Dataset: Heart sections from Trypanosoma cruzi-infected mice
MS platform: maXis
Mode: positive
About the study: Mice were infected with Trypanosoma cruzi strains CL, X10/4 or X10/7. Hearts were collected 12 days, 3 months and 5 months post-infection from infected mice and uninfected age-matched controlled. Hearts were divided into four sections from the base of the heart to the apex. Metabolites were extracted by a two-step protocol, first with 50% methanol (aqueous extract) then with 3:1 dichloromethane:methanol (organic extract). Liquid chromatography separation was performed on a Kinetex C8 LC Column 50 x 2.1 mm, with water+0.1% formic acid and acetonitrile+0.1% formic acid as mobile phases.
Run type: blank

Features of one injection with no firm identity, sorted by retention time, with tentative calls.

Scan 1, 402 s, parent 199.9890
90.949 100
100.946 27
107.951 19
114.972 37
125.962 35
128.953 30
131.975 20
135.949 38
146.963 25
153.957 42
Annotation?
Likely inorganic or metal-containing ion. A better scan would help confirm this. Estimated probability 0.78.

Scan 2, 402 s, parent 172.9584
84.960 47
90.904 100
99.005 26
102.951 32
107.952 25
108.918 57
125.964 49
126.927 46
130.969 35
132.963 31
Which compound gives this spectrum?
Likely inorganic or metal-containing ion. A better scan would help confirm this. Estimated probability 0.78.

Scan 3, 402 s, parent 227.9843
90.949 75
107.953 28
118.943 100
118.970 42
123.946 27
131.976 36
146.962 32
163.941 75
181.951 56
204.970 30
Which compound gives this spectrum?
Likely inorganic or metal-containing ion. Estimated probability 0.80.

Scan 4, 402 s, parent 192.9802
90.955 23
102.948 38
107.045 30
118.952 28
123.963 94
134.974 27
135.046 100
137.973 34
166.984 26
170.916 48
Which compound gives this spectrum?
Likely inorganic or metal-containing ion. A better scan would help confirm this. Estimated probability 0.67.

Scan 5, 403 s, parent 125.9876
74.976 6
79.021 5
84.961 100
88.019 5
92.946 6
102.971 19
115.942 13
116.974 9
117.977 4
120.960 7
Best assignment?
Likely inorganic or metal-containing ion. A better scan would help confirm this. Estimated probability 0.78.

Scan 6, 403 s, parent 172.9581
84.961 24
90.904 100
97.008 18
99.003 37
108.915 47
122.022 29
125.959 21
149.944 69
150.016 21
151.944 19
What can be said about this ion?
Likely inorganic or metal-containing ion. A better scan would help confirm this. Estimated probability 0.78.

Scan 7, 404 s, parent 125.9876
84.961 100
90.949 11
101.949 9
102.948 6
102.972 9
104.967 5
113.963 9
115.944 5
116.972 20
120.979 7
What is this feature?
Likely inorganic or metal-containing ion. Estimated probability 0.80.

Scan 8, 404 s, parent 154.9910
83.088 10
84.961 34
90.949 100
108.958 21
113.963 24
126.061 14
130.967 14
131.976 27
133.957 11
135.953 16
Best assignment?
Likely inorganic or metal-containing ion. A better scan would help confirm this. Estimated probability 0.75.
